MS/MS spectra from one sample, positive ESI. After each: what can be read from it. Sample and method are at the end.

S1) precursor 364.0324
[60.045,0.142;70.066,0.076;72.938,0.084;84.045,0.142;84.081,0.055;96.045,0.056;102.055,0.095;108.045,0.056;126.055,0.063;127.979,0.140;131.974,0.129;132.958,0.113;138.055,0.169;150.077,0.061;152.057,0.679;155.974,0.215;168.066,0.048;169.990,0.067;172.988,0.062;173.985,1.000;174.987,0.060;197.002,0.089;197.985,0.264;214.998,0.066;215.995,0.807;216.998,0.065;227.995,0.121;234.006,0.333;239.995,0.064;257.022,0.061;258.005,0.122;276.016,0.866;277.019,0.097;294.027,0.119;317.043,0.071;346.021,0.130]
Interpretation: Probably not a sample metabolite as such: iron adduct ion, FeC11H18NO9+. Retention 0.4 min.

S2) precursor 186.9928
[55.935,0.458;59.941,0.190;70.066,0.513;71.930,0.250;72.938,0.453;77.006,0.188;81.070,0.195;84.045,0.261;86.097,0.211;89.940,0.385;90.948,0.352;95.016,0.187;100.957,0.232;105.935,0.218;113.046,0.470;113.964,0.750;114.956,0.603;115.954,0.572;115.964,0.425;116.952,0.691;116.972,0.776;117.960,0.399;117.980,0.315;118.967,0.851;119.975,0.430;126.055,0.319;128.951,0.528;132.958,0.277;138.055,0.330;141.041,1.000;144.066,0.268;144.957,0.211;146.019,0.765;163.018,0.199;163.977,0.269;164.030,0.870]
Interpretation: Likely inorganic or metal-containing ion. Retention 0.4 min.

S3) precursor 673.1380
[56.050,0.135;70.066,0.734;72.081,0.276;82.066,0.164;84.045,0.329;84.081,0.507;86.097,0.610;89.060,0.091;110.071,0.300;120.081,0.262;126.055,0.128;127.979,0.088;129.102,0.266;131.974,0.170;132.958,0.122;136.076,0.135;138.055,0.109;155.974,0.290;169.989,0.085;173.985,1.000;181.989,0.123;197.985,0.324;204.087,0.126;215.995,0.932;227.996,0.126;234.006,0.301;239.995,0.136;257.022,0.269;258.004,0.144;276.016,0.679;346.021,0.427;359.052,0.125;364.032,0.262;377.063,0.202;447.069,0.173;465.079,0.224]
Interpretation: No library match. No formula scored well. Fragments with one fitting formula: 138.055 C7H8NO2+, 136.076 C8H10NO+, 129.102 C6H13N2O+, 126.055 C6H8NO2+, 120.081 C8H10N+, 110.071 C5H8N3+, 89.060 C4H9O2+, 86.097 C5H12N+, 84.081 C5H10N+, 84.045 C4H6NO+, 82.066 C5H8N+, 72.081 C4H10N+, 70.066 C4H8N+, 56.050 C3H6N+. Retention 0.4 min.

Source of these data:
MS platform: Q Exactive
Sample: run type: blank; method: C8 column, positive mode, Q Exactive
Dataset: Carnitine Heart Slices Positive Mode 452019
